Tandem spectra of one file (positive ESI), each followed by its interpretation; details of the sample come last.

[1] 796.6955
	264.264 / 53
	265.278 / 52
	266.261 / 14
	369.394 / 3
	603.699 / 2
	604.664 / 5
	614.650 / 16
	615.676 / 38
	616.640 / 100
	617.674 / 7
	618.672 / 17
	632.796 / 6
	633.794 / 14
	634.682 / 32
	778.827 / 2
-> Likely the lipid HexCer 42:1;O2 (C48H93NO8, [M+H-H2O]+). What was isolated is the M+2 isotope of that ion. Eluted at 24.6 min.

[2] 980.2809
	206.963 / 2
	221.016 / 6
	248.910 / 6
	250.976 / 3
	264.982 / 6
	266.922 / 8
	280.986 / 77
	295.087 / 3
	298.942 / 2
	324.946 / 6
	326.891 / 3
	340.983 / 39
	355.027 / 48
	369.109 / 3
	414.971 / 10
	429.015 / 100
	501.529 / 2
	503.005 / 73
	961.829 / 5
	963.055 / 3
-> Reads as siloxane background ion. A better scan would help confirm this. Eluted at 24.8 min.

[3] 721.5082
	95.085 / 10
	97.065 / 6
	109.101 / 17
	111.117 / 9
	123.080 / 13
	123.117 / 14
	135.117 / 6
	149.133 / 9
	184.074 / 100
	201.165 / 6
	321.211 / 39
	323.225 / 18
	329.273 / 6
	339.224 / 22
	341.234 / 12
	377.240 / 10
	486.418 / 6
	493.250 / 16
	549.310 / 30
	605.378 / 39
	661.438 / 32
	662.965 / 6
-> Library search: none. Formula: undetermined. By mass alone: 149.133 C11H17+, 135.117 C10H15+, 123.117 C9H15+, 111.117 C8H15+, 109.101 C8H13+, 97.065 C6H9O+, 95.085 C7H11+. Eluted at 24.5 min.

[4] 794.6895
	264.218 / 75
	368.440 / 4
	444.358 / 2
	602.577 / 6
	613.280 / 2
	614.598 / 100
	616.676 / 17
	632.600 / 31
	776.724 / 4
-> The ion is C48H92NO7+. Likely class: Sphingolipids. A better scan would help confirm this. Eluted at 24.7 min.
Peak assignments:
264.218 = C13H30NO4+
602.577 = C36H76NO5+
616.676 = C43H86N+
632.600 = C41H78NO3+

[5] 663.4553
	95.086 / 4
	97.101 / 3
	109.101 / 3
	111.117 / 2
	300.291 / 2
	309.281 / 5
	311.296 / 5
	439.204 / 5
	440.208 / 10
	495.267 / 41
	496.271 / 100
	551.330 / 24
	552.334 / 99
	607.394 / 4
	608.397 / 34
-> [M+H]+ of C42H63O4P, probably Tris(2,4-di-tert-butylphenyl)phosphate, CC(C)(C)c1ccc(OP(=O)(Oc2ccc(C(C)(C)C)cc2C(C)(C)C)Oc2ccc(C(C)(C)C)cc2C(C)(C)C)c(C(C)(C)C)c1. Eluted at 24.5 min.

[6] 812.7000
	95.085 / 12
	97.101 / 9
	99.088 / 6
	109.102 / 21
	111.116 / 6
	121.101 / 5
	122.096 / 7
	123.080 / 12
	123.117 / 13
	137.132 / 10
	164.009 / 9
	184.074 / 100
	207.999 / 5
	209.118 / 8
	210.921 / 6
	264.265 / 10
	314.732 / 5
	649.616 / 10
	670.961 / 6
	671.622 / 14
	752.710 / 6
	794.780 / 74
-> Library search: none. Formula: undetermined. By mass alone: 122.096 C8H12N+, 121.101 C9H13+, 109.102 C8H13+, 97.101 C7H13+, 95.085 C7H11+. Eluted at 24.7 min.

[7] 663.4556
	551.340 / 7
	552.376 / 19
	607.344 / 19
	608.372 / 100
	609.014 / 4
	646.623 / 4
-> The ion is C42H64O4P+. A better scan would help confirm this. Some main peaks are unassigned, so the spectrum may be mixed. Eluted at 24.7 min.

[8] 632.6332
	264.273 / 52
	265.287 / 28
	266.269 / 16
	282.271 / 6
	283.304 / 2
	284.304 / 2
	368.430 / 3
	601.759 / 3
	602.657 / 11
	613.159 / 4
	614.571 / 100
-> The ion is C42H82NO2+. A better scan would help confirm this. Some main peaks are unassigned, so the spectrum may be mixed. Eluted at 24.7 min.

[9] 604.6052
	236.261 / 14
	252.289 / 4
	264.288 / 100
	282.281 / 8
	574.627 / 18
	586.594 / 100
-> The ion is C40H78NO2+. Some main peaks are unassigned, so the spectrum may be mixed. Eluted at 24.8 min.

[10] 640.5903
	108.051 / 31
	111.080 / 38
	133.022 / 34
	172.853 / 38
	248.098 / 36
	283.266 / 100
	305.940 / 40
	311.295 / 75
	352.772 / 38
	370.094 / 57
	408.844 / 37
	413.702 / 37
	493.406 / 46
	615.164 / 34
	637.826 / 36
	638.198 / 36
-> Ion formula probably C39H78NO5+. Eluted at 24.4 min.

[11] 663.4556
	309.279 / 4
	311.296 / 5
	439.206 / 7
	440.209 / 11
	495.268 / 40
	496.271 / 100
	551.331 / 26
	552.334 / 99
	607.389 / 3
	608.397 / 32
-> [M+H]+ of C42H63O4P, probably Tris(2,4-di-tert-butylphenyl)phosphate, CC(C)(C)c1ccc(OP(=O)(Oc2ccc(C(C)(C)C)cc2C(C)(C)C)Oc2ccc(C(C)(C)C)cc2C(C)(C)C)c(C(C)(C)C)c1. Eluted at 24.7 min.

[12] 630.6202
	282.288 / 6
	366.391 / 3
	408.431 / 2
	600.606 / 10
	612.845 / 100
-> The ion is C42H80NO2+. A better scan would help confirm this. Some main peaks are unassigned, so the spectrum may be mixed. Eluted at 24.6 min.

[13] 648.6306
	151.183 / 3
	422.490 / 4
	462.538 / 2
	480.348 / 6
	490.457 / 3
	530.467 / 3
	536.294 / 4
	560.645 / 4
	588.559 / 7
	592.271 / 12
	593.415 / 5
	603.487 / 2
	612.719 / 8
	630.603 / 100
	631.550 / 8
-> The ion is C42H82NO3+. A better scan would help confirm this. Some main peaks are unassigned, so the spectrum may be mixed. Eluted at 24.8 min.

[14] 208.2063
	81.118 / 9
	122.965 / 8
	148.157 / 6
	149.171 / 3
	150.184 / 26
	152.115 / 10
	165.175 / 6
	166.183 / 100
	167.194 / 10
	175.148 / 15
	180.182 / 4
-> Ion formula probably C14H26N+. Some main peaks are unassigned, so the spectrum may be mixed. Eluted at 24.5 min.

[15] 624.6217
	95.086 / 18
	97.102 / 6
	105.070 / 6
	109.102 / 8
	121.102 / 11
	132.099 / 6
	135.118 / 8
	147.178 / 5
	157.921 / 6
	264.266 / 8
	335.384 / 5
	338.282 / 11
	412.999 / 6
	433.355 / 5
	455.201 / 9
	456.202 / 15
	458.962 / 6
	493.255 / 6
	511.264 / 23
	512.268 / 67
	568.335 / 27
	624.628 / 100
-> Ion formula probably C40H80NO3+. What was isolated is the M+2 isotope of that ion. Eluted at 24.7 min.

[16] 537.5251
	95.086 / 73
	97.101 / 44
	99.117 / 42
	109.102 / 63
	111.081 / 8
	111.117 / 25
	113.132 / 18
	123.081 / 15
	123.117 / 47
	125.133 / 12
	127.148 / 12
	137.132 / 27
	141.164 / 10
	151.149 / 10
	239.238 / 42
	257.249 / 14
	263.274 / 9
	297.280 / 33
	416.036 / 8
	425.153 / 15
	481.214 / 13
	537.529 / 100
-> Ion formula probably C35H69O3+. Eluted at 24.5 min.
Peak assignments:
95.086 = C7H11+
97.101 = C7H13+
99.117 = C7H15+
109.102 = C8H13+
111.081 = C7H11O+
111.117 = C8H15+
113.132 = C8H17+
123.081 = C8H11O+
123.117 = C9H15+
125.133 = C9H17+
127.148 = C9H19+
137.132 = C10H17+
141.164 = C10H21+
151.149 = C11H19+
239.238 = C16H31O+
257.249 = C16H33O2+
263.274 = C19H35+
297.280 = C19H37O2+
537.529 = C35H69O3+ (precursor)

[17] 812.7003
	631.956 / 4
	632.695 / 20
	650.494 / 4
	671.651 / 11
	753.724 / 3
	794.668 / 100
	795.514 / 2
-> The ion is C48H94NO8+. Likely class: Sphingolipids. A better scan would help confirm this. Eluted at 24.6 min.
Peak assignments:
794.668 = C48H90O8+•

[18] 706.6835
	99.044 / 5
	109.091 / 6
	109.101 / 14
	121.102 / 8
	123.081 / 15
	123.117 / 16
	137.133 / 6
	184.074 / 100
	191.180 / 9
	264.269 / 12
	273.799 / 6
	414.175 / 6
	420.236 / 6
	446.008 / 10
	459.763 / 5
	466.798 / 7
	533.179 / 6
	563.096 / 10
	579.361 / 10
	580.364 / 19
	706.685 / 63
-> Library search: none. Formula: undetermined. By mass alone: 137.133 C10H17+, 123.117 C9H15+, 121.102 C9H13+, 109.101 C8H13+. Eluted at 24.7 min.

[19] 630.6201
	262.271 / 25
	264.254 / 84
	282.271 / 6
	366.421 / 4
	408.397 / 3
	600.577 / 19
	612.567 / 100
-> The ion is C42H80NO2+. A better scan would help confirm this. Some main peaks are unassigned, so the spectrum may be mixed. Eluted at 24.7 min.

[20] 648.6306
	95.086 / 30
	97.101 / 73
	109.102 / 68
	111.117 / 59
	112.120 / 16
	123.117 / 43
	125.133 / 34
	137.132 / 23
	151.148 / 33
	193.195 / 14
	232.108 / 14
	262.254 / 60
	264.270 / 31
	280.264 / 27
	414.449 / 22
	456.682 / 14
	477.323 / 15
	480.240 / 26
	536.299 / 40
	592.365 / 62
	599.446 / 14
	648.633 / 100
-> C42H82NO3+; most likely C42H81NO3 as [M+H]+. No structure assigned. Eluted at 24.8 min.
Peak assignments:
95.086 = C7H11+
97.101 = C7H13+
109.102 = C8H13+
111.117 = C8H15+
123.117 = C9H15+
125.133 = C9H17+
151.148 = C11H19+
193.195 = C14H25+
262.254 = C18H32N+
264.270 = C18H34N+
280.264 = C18H34NO+
648.633 = C42H82NO3+ (precursor)

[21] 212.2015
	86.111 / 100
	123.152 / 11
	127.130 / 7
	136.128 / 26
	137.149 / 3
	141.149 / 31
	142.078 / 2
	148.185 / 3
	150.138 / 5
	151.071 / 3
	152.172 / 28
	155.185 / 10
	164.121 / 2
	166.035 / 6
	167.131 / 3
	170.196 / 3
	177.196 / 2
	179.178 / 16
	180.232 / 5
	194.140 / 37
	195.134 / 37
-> Ion formula probably C13H26NO+. Some main peaks are unassigned, so the spectrum may be mixed. Eluted at 24.7 min.

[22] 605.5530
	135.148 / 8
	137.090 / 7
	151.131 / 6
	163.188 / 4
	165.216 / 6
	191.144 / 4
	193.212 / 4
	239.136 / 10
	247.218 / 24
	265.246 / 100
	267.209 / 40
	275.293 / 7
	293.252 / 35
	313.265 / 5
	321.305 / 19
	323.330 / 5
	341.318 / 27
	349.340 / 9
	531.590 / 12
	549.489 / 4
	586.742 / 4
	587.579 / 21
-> Ion formula probably C39H73O4+. A better scan would help confirm this. Some main peaks are unassigned, so the spectrum may be mixed. Eluted at 24.4 min.

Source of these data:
Species: Homo sapiens
Mass spectrometer: LTQ Orbitrap Velos
Preparation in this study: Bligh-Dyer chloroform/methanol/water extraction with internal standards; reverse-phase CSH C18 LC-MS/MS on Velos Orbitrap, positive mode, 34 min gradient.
Sample metadata: time: 24 h; strain: HEK293T-ACE2; treatment: SARS-CoV-2 infection (USA-WA1/2020); material: cells
Title: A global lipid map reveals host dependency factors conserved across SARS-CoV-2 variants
